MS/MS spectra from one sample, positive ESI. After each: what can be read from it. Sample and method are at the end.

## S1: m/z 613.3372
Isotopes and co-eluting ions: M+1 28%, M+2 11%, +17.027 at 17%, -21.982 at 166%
m/z 221.101 intensité 50.0 [C9H17O6+] | m/z 339.293 intensité 50.0 | m/z 355.065 intensité 50.0 | m/z 355.086 intensité 50.0 [C10H20NaO12+] | m/z 356.067 intensité 50.0 | m/z 357.064 intensité 100.0 [C9H18NaO13+] | m/z 403.976 intensité 50.0
Assignment: Tentatively HO-PEG13-OH, OCCOCCOCCOCCOCCOCCOCCOCCOCCOCCOCCOCCOCCO or a related isomer (C26H54O14, [M+Na]+). Another ion of the same compound would help confirm this. Retention 129 s.

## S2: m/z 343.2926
m/z 101.022 intensité 33.3 [C4H5O3+] | m/z 240.230 intensité 100.0 [C15H30NO+ loss of C4H9NO2] | m/z 240.252 intensité 66.7 | m/z 282.276 intensité 33.3 [C18H36NO+ loss of CH3NO2] | m/z 326.959 intensité 33.3
Assignment: Tentative composition C19H39N2O3+. This scan alone may not settle the call. The spectrum may be mixed. Retention 115 s.

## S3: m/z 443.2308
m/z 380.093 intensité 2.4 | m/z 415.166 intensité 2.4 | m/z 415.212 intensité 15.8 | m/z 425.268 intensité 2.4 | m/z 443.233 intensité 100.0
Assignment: Tentative composition C28H31N2O3+. Retention 120 s.
Possible structures for C28H30N2O3 [M+H]+ (probability): Rhodamine B, CCN(CC)c1ccc2c(-c3ccccc3C(=O)[O-])c3ccc(=[N+](CC)CC)cc-3oc2c1 0.19; something else 0.81

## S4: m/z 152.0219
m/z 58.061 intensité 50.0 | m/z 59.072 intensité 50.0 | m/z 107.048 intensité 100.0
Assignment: Ion formula C4H7KN3O+; adduct and structure open. Another ion of the same compound would help confirm this. Much of the strong signal is not assigned to this ion. The spectrum may be mixed. Retention 165 s.

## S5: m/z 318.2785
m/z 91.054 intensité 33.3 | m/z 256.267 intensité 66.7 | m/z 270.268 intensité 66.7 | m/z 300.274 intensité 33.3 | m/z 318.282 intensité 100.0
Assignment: Tentative composition C21H36NO+. Retention 122 s.

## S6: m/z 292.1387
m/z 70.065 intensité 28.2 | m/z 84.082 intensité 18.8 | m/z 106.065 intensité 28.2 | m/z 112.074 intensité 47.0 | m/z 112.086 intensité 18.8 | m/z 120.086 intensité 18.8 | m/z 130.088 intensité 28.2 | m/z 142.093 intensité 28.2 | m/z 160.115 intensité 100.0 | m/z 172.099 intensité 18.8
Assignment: Losses from the precursor: C6H12O6 to 112.074. Fragments with one fitting formula: 106.065 C7H8N+, 84.082 C5H10N+, 70.065 C4H8N+. The spectrum may be mixed. Retention 122 s.

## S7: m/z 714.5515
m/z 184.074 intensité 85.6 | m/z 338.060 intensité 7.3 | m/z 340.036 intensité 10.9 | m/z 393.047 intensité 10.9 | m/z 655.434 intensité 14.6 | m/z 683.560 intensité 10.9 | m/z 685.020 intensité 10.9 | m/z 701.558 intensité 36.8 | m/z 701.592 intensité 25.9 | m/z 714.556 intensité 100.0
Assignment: Tentative composition C39H77N3O6P+. Another ion of the same compound would help confirm this. The spectrum may be mixed. Retention 176 s.

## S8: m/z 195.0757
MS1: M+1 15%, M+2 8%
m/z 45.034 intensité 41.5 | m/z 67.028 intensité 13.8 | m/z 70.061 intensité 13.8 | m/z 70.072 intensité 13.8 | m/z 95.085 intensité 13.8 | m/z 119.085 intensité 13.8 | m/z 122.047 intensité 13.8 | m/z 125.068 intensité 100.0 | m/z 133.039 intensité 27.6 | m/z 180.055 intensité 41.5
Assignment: Fragments with one fitting formula: 95.085 C7H11+, 67.028 C3H3N2+, 45.034 C2H5O+. Retention 126 s.

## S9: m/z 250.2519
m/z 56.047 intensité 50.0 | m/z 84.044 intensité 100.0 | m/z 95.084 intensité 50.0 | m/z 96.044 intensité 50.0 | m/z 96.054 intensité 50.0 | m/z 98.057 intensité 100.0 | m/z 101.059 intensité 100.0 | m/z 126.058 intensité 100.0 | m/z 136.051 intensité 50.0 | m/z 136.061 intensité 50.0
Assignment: Tentative composition C15H33NNa+. Another ion of the same compound would help confirm this. Much of the strong signal is not assigned to this ion. The spectrum may be mixed. Retention 133 s.

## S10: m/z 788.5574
m/z 71.074 intensité 2.4 | m/z 86.099 intensité 4.8 | m/z 184.072 intensité 100.0 | m/z 185.078 intensité 14.0 | m/z 186.079 intensité 7.2 | m/z 603.536 intensité 7.2 | m/z 729.488 intensité 18.3 [C41H71NaO7P+ loss of C3H9N] | m/z 729.515 intensité 7.2 | m/z 786.122 intensité 4.8 | m/z 786.162 intensité 4.8
Assignment: Tentative composition C44H80NNaO7P+. Another ion of the same compound would help confirm this. Retention 138 s.

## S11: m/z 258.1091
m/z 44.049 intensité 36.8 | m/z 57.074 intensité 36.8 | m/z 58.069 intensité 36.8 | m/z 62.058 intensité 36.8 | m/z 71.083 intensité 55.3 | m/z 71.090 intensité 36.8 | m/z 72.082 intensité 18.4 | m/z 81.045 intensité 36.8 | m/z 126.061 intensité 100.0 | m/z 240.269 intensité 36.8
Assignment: Fragments with one fitting formula: 81.045 C4H5N2+, 72.082 C4H10N+, 44.049 C2H6N+. The spectrum may be mixed. Retention 114 s.

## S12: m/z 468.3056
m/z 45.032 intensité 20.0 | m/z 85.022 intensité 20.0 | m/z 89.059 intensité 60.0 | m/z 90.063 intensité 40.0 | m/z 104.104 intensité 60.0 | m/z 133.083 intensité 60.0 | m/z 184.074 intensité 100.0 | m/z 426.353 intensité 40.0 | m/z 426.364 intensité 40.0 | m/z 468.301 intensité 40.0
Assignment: Tentative composition C22H47NO7P+. This scan alone may not settle the call. Much of the strong signal is not assigned to this ion. The spectrum may be mixed. Retention 163 s.

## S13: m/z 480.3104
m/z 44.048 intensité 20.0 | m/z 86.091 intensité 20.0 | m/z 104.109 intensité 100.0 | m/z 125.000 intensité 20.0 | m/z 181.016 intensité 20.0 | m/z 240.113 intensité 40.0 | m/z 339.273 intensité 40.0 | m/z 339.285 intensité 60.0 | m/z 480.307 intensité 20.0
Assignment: Ion formula C23H47NO7P+; adduct and structure open. This scan alone may not settle the call. The spectrum may be mixed. Retention 149 s.

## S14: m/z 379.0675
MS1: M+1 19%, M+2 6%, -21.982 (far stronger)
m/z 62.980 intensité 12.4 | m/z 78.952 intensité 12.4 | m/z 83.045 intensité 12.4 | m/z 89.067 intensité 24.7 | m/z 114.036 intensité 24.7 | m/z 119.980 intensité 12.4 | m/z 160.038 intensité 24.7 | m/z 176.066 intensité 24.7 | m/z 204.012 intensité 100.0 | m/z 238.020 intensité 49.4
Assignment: Tentative formulas, best first: C13H16N4NaO6S+ (78% of fragment height). Retention 153 s.

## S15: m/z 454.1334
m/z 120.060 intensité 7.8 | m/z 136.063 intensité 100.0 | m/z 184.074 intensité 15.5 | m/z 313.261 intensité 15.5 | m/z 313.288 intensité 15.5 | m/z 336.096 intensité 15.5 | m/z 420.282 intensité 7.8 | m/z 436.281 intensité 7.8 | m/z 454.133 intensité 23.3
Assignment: Tentative formulas, best first: C24H25ClN3O2S+ (61% of fragment height). Retention 179 s.

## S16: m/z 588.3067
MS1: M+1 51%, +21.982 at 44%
m/z 86.092 intensité 15.7 | m/z 162.956 intensité 39.3 [C2H5KO4P+] | m/z 483.230 intensité 7.9 | m/z 504.354 intensité 7.9 | m/z 529.231 intensité 100.0 [C24H43KO8P+ loss of C3H9N] | m/z 529.292 intensité 15.7 | m/z 530.350 intensité 7.9 | m/z 542.309 intensité 7.9
Assignment: Tentative composition C27H52KNO8P+. Another ion of the same compound would help confirm this. Retention 164 s.

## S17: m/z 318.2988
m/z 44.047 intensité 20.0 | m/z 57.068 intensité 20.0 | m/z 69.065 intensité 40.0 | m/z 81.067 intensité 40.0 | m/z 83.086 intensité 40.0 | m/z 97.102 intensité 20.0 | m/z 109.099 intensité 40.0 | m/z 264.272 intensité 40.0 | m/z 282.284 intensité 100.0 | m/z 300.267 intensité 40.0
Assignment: Tentative composition C18H40NO3+. This scan alone may not settle the call. Much of the strong signal is not assigned to this ion. Retention 179 s.

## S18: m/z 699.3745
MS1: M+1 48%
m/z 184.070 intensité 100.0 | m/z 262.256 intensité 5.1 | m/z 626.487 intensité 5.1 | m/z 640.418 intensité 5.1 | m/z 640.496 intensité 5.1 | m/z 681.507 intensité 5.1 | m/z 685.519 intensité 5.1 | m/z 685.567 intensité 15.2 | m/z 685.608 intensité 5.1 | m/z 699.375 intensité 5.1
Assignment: Tentative formulas, best first: C43H50F3N2O3+ (41% of fragment height). Top candidate: [M+H]+ of C43H49F3N2O3. Retention 175 s.

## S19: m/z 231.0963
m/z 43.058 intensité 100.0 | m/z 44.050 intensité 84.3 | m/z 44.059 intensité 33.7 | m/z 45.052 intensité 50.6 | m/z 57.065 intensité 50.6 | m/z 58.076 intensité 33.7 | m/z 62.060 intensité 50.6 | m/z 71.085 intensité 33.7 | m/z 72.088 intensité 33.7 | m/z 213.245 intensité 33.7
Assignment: Fragments with one fitting formula: 71.085 C5H11+, 62.060 C2H8NO+, 44.050 C2H6N+. The spectrum may be mixed. Retention 136 s.

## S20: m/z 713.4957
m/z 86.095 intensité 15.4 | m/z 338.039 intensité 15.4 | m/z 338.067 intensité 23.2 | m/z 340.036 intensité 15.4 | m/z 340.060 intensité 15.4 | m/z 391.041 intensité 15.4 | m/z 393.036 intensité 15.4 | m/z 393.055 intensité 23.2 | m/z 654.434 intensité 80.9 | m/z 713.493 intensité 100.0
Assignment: Tentative composition C37H75KN2O6P+. Another ion of the same compound would help confirm this. The spectrum may be mixed. Retention 167 s.

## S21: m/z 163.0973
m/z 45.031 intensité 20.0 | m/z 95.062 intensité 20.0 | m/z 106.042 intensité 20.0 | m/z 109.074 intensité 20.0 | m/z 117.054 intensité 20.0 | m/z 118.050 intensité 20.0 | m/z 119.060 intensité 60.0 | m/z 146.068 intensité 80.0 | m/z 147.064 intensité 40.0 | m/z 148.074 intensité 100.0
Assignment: Fragments with one fitting formula: 118.050 C4H8NO3+, 117.054 C5H9O3+. Retention 127 s.

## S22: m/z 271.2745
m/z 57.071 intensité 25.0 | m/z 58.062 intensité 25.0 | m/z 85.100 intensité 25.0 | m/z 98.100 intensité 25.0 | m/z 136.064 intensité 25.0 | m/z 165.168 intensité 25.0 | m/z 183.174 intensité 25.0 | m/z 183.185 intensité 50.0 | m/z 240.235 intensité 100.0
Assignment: Fragments with one fitting formula: 85.100 C6H13+, 57.071 C4H9+. Retention 157 s.

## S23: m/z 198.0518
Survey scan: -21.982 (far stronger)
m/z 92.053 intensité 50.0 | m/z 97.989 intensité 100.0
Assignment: Ion formula C10H9NNaO2+; adduct and structure open. Another ion of the same compound would help confirm this. Much of the strong signal is not assigned to this ion. Retention 131 s.

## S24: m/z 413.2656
m/z 57.069 intensité 9.9 [C4H9+] | m/z 60.084 intensité 19.7 | m/z 67.052 intensité 19.7 | m/z 79.050 intensité 9.9 | m/z 81.067 intensité 9.9 | m/z 85.026 intensité 100.0 [C2H6NaO2+] | m/z 85.104 intensité 9.9 | m/z 86.026 intensité 9.9 | m/z 91.054 intensité 9.9 [C7H7+] | m/z 93.072 intensité 19.7
Assignment: Tentative composition C24H38NaO4+. The call may need more than this one scan. The spectrum may be mixed. Retention 167 s.
Possible structures for C24H38O4 [M+Na]+ (probability): Apocholic acid, CC(CCC(=O)O)C1CCC2=C3CCC4CC(O)CCC4(C)C3CC(O)C21C 0.12; CC(CCC(=O)O)C1CCC2C3CC(=O)C4CC(O)CCC4(C)C3CCC12C 0.06; 3a,7k-chenodeoxy-cholic-acid, CC(CCC(=O)O)C1CCC2C3C(=O)CC4CC(O)CCC4(C)C3CCC12C 0.05; something else 0.77

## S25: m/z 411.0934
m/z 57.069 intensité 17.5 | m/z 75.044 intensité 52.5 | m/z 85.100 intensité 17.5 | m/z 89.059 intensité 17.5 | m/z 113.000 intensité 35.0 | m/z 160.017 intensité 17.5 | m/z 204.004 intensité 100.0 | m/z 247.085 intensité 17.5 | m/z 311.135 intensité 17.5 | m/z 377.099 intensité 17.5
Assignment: Fragments with one fitting formula: 89.059 C4H9O2+, 85.100 C6H13+, 75.044 C3H7O2+, 57.069 C4H9+. Tentative formulas, best first: C17H20N2O8P+ (92% of fragment height). Retention 132 s.

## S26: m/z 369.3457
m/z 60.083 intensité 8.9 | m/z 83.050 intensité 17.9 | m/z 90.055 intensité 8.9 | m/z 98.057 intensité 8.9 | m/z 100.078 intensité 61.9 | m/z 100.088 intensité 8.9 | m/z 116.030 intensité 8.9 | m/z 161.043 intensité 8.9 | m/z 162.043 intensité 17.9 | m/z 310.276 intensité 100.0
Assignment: Fragments with one fitting formula: 90.055 C3H8NO2+, 83.050 C5H7O+. Retention 149 s.

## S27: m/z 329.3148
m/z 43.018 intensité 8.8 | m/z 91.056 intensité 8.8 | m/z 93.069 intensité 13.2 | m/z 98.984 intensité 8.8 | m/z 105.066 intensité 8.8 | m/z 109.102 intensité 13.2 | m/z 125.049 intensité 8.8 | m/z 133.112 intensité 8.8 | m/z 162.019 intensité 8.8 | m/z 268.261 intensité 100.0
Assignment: Fragments with one fitting formula: 109.102 C8H13+, 43.018 C2H3O+. Tentative formulas, best first: C19H41N2O2+ (54% of fragment height). The spectrum may be mixed. Retention 175 s.

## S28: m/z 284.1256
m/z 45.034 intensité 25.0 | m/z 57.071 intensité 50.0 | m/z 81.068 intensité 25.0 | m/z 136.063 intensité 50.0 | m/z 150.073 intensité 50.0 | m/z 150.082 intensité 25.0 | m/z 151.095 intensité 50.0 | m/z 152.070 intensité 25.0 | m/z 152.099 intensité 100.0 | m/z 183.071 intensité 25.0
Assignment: Fragments with one fitting formula: 57.071 C4H9+, 45.034 C2H5O+. Retention 132 s.

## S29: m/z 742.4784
m/z 162.949 intensité 6.0 | m/z 162.965 intensité 6.0 | m/z 184.072 intensité 33.5 | m/z 313.266 intensité 6.0 | m/z 601.512 intensité 100.0 | m/z 682.462 intensité 6.0 | m/z 683.399 intensité 14.9 [C35H65KO8P+ loss of C3H9N] | m/z 683.439 intensité 16.2 [C36H69KO7P+ loss of C2H5NO] | m/z 683.479 intensité 22.7 | m/z 735.578 intensité 12.0
Assignment: Likely the lipid PC 30:1 (C38H74NO8P, [M+K]+). Another ion of the same compound would help confirm this. Retention 149 s.

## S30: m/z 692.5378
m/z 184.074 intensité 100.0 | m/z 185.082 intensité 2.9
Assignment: Tentative composition C38H77NO7P+. The selected precursor is its M+2 isotope peak. Retention 148 s.

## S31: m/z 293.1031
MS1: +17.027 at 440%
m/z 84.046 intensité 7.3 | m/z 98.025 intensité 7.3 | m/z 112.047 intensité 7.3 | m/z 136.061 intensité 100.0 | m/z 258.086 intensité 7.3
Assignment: Fragments with one fitting formula: 98.025 C4H4NO2+, 84.046 C4H6NO+. Retention 176 s.

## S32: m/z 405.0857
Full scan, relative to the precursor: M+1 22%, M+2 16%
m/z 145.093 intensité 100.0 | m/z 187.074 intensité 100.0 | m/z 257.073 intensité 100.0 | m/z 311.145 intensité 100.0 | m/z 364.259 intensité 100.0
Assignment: Tentative composition C17H22KN2O5S+. Another ion of the same compound would help confirm this. Retention 135 s.

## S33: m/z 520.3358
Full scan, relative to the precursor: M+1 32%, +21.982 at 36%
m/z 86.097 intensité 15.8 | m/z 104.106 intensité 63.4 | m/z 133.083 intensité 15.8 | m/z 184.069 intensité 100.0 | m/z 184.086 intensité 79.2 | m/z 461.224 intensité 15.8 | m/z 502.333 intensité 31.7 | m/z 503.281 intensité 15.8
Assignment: Fragments with one fitting formula: 104.106 C5H14NO+, 86.097 C5H12N+. Retention 151 s.

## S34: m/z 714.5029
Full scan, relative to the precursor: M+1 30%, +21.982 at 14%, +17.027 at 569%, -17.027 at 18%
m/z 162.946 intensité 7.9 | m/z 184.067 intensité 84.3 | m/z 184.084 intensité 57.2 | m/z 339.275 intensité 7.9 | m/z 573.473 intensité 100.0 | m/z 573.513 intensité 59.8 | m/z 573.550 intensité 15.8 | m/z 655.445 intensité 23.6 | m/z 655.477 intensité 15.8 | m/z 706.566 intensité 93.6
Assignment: Tentative composition C39H73NO8P+. This scan alone may not settle the call. Retention 149 s.

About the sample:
Source: Homo sapiens
Mass spectrometer: ABI Sciex 6600 TripleTOF
Sample: genotype: circLARP2 knockout; material: Cultured cells; strain: PLC/PRF/5 (PLC) hepatocellular carcinoma cell line; chromatography: HILIC; ACQUITY UPLC BEH Amide (100 x 2.1mm,1.7um)
Title: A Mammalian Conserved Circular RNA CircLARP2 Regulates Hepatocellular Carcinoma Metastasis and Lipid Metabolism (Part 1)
